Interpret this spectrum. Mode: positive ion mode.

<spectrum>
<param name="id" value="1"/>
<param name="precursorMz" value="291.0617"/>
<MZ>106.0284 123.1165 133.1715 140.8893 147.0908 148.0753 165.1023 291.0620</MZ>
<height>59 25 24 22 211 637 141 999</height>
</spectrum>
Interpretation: Fragments with one fitting formula: 147.0908 C9H11N2+. Candidate ion formulas, none certain: C14H15N2OS2+, score 0.58. The first would be C14H14N2OS2 as [M+H]+. RT 3.6 min.

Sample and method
Species: Homo sapiens
Mass spectrometer: Q Exactive
Sample: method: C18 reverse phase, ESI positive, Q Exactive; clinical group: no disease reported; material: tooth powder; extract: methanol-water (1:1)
Title: phase2 1000 teeth
